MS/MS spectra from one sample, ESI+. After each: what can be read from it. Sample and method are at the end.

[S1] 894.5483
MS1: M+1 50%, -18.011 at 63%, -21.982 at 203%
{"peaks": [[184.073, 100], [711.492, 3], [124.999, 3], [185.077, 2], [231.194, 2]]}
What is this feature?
C48H81NO12P+; most likely C48H80NO12P as [M+H]+. No structure assigned. A better scan would help confirm this. Observed at 271 s. Energy setting: 30.
Annotated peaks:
  184.073: C5H15NO4P+

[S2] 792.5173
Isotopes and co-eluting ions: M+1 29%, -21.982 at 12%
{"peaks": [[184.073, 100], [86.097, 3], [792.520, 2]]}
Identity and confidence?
A weak lead: PC 36:7;O, C44H74NO9P, [M+H]+. Observed at 270 s. Energy setting: 30.
Annotated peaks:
  184.073: C5H15NO4P+
  792.520: precursor

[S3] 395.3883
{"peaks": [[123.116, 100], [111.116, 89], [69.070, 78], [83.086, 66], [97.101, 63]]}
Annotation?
A weak lead: FA 25:1 methyl ester, C26H50O2, [M+H]+. The spectrum may be mixed. Observed at 268 s. Energy setting: 30.
Annotated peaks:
  69.070: C5H9+
  83.086: C6H11+
  97.101: C7H13+
  111.116: C8H15+
  123.116: C9H15+

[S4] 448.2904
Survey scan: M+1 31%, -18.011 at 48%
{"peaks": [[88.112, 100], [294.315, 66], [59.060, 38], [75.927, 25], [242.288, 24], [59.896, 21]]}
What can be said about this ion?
By mass alone: 88.112 C5H14N+, 59.060 C2H7N2+. No formula scored well. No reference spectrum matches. Observed at 271 s. Energy setting: 30.

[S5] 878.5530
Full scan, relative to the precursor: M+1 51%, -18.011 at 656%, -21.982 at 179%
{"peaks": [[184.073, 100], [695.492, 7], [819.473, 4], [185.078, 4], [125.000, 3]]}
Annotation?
Tentative composition C48H81NO11P+. Observed at 268 s. Energy setting: 30.
Annotated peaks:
  184.073: C5H15NO4P+

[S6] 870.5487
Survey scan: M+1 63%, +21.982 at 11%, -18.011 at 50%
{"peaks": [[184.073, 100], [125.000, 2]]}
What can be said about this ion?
Tentative composition C46H81NO12P+. Observed at 272 s. Energy setting: 30.
Annotated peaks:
  184.073: C5H15NO4P+
Ranked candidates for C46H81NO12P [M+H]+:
  CCCCCC(O)C=CC1C(=O)CC(O)C1CCCCCCC(=O)OCC(COP(=O)(O)OCC[N+](C)(C)C)OC(=O)CCCCCCCCc1oc(CCC)c(C)c1C, p=6%
  CCCCCC(O)C=CC1C(=O)CC(O)C1CCCCCCC(=O)OC(COC(=O)CCCCCCCCc1oc(CCC)c(C)c1C)COP(=O)(O)OCC[N+](C)(C)C, p=6%
  none of these, p=88%

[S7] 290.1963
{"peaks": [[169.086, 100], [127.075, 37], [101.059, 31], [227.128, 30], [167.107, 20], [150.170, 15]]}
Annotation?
Tentative composition C14H28NO5+. Some main peaks are unassigned, so the spectrum may be mixed. The spectrum may be mixed. Observed at 269 s. Energy setting: 30.

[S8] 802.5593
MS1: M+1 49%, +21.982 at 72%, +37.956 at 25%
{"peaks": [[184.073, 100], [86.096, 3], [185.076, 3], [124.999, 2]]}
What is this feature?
Tentative composition C43H81NO10P+. Observed at 272 s. Energy setting: 30.
Annotated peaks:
  184.073: C5H15NO4P+

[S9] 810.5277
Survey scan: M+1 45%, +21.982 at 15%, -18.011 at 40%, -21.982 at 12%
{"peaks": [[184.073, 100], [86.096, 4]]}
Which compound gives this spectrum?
C44H77NO10P+; most likely C44H76NO10P as [M+H]+. No structure assigned. Class: Glycerophospholipids. Observed at 270 s. Energy setting: 30.
Annotated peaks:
  184.073: C5H15NO4P+
Ranked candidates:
  CCCCCCCCCCCCCCCC(=O)OCC(COP(=O)([O-])OCC[N+](C)(C)C)OC(=O)CCCC=CCC1C=CC(=O)C1=CC1OC1CCCCC as [M+H]+, p=4%
  CCCCCC=CC=CC(=O)CCCCCCCC(=O)OC(COC(=O)CCCCCCCCc1oc(CCC)c(C)c1C)COP(=O)(O)OCC[N+](C)(C)C as [M+H]+, p=3%
  CCC=CCC(O)C=CC=CCCCCCCCC(=O)OC(COC(=O)CCCCCCCCc1oc(CCC)c(C)c1C)COP(=O)(O)OCC[N+](C)(C)C as [M+H]+, p=3%
  CCC=CCC(O)C=CC=CCCCCCCCC(=O)OCC(COP(=O)(O)OCC[N+](C)(C)C)OC(=O)CCCCCCCCc1oc(CCC)c(C)c1C as [M+H]+, p=3%
  none of these, p=87%

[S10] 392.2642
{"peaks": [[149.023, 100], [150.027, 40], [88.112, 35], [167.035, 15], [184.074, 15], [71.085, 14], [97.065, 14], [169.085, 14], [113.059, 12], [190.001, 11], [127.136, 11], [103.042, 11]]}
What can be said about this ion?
Tentative composition C19H38NO7+. This ion alone may not settle the call. The spectrum may be mixed. Observed at 269 s. Energy setting: 30.
Annotated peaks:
  71.085: C5H11+
  88.112: C5H14N+
  97.065: C6H9O+
  103.042: C7H5N+•
  113.059: C6H9O2+
  149.023: C8H5O3+
  169.085: C9H13O3+

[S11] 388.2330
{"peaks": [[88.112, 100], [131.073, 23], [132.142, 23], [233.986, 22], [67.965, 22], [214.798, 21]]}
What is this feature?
Tentative composition C19H34NO7+. This ion alone may not settle the call. The spectrum may be mixed. Observed at 271 s. Energy setting: 30.
Annotated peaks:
  88.112: C5H14N+
  131.073: C9H9N+•

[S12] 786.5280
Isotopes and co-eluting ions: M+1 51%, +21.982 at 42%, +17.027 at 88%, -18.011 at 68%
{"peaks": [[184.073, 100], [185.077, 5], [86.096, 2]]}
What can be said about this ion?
Tentative composition C42H77NO10P+. Class: Glycerophospholipids. Observed at 272 s. Energy setting: 30.
Annotated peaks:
  184.073: C5H15NO4P+

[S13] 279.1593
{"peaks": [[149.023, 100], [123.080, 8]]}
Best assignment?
C16H23O4+; most likely C16H22O4 as [M+H]+. No structure assigned. Class: Benzene and substituted derivatives. A better scan would help confirm this. The spectrum may be mixed. Observed at 271 s. Energy setting: 30.
Annotated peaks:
  123.080: C8H11O+
  149.023: C8H5O3+
Ranked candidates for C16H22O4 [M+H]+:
  Dibutyl phthalate, CCCCOC(=O)c1ccccc1C(=O)OCCCC, p=29%
  Diisobutyl phthalate, CC(C)COC(=O)c1ccccc1C(=O)OCC(C)C, p=14%
  Octyl hydrogen phthalate, CCCCCCCCOC(=O)c1ccccc1C(=O)O, p=3%
  none of these, p=54%

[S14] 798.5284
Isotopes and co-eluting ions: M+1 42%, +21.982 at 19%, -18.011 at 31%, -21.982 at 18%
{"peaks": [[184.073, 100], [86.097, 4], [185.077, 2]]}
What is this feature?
Tentative composition C43H77NO10P+. Class: Glycerophospholipids. Observed at 272 s. Energy setting: 30.
Annotated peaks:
  184.073: C5H15NO4P+

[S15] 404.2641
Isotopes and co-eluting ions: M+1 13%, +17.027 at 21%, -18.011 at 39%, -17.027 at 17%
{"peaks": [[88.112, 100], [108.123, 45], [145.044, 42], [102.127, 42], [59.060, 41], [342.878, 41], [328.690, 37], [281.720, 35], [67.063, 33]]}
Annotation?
Tentative composition C20H38NO7+. A better scan would help confirm this. Some main peaks are unassigned, so the spectrum may be mixed. Observed at 272 s. Energy setting: 30.

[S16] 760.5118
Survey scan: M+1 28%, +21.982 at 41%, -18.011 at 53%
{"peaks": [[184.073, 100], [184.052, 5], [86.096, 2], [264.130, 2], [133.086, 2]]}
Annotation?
A weak lead: PS 34:2, C40H74NO10P, [M+H]+. Observed at 269 s. Energy setting: 30.
Annotated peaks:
  184.073: C5H15NO4P+

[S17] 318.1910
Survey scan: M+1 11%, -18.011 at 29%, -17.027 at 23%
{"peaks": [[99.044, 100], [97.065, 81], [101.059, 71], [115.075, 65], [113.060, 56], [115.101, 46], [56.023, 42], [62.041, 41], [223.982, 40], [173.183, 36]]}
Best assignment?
Tentative composition C15H28NO6+. Observed at 270 s. Energy setting: 30.
Annotated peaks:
  97.065: C6H9O+
  99.044: C5H7O2+
  101.059: C5H9O2+
  113.060: C6H9O2+
  115.075: C6H11O2+

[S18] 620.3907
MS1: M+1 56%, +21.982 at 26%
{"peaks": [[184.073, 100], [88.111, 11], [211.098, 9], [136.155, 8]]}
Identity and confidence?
Tentative composition C31H59NO9P+. Observed at 271 s. Energy setting: 30.
Annotated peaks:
  88.111: C5H14N+
  184.073: C5H15NO4P+

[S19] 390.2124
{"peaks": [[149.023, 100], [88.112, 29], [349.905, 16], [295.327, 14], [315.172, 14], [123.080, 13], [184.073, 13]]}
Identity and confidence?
By mass alone: 149.023 C8H5O3+, 123.080 C8H11O+, 88.112 C5H14N+. Possible markers: 149.023 (phthalate). No formula scored well. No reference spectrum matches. The spectrum may be mixed. Observed at 271 s. Energy setting: 30.

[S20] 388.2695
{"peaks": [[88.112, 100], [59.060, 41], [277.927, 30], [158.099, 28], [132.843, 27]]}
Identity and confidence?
Tentative composition C20H38NO6+. A better scan would help confirm this. Some main peaks are unassigned, so the spectrum may be mixed. The spectrum may be mixed. Observed at 269 s. Energy setting: 30.

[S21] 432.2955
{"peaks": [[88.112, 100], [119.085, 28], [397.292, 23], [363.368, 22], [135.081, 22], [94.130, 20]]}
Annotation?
Tentative composition C22H42NO7+. A better scan would help confirm this. The spectrum may be mixed. Observed at 268 s. Energy setting: 30.
Annotated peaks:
  88.112: C5H14N+
  119.085: C9H11+
  135.081: C9H11O+

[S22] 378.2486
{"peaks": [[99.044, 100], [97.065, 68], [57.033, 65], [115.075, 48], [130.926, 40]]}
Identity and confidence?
Tentative composition C18H36NO7+. The spectrum may be mixed. Observed at 270 s. Energy setting: 30.
Annotated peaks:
  57.033: C3H5O+
  97.065: C6H9O+
  99.044: C5H7O2+
  115.075: C6H11O2+

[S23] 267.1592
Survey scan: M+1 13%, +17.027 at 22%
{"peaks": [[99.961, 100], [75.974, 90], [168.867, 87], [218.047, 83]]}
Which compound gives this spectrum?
Tentative composition C15H23O4+. A better scan would help confirm this. Some main peaks are unassigned, so the spectrum may be mixed. Observed at 268 s. Energy setting: 30.

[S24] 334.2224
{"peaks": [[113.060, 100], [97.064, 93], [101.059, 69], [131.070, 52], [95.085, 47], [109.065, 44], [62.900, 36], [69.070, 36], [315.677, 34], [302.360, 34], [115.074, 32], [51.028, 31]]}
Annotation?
C16H32NO6+; most likely C16H28O6 as [M+NH4]+. No structure assigned. The spectrum may be mixed. Observed at 272 s. Energy setting: 30.
Annotated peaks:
  69.070: C5H9+
  95.085: C7H11+
  97.064: C6H9O+
  101.059: C5H9O2+
  109.065: C7H9O+
  113.060: C6H9O2+
  115.074: C6H11O2+
  131.070: C6H11O3+

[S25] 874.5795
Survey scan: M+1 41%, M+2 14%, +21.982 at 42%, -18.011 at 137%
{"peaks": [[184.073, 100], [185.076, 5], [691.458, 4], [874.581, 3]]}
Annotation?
Tentatively CCCCCCCCC=CCCCCCCCC(=O)OCC(COP(=O)([O-])OCC[N+](C)(C)C)OC(=O)CCCCC(=O)CC1C(O)CC(O)C1C=CC(O)CCCCC or a related isomer (C46H84NO12P, [M+H]+). Observed at 272 s. Energy setting: 30.
Annotated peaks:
  184.073: C5H15NO4P+
  874.581: precursor

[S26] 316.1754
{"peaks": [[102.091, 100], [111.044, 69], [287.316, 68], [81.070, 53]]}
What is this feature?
Tentative composition C15H26NO6+. The spectrum may be mixed. Observed at 271 s. Energy setting: 30.
Annotated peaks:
  81.070: C6H9+
  102.091: C5H12NO+
  111.044: C6H7O2+

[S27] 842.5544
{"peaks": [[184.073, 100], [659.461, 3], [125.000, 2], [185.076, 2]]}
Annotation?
Tentative composition C45H81NO11P+. The spectrum may be mixed. Observed at 271 s. Energy setting: 30.
Annotated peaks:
  184.073: C5H15NO4P+

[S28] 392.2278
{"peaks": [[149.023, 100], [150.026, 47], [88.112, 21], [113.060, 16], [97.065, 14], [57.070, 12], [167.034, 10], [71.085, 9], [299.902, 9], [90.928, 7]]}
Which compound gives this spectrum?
Tentative composition C18H34NO8+. This ion alone may not settle the call. The spectrum may be mixed. Observed at 272 s. Energy setting: 30.
Annotated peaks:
  57.070: C4H9+
  71.085: C5H11+
  88.112: C5H14N+
  97.065: C6H9O+
  113.060: C6H9O2+
  149.023: C8H5O3+
  167.034: C8H7O4+

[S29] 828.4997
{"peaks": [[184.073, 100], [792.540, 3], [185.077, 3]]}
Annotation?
Tentative composition C41H76NNaO12P+. This ion alone may not settle the call. The spectrum may be mixed. Observed at 270 s. Energy setting: 30.

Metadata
Organism: Caenorhabditis elegans
MS platform: Thermo Orbitrap ID-X Tribrid
Study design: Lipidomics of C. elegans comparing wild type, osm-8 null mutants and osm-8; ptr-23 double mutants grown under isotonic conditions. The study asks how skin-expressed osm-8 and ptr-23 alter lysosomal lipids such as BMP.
Medium: NGM plates with OP50, 51 mM NaCl
Material: whole worms (day 1 adults)
Genotype: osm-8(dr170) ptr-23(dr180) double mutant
Method: positive mode lipidomics, C18
Time: day 1 adult
Study: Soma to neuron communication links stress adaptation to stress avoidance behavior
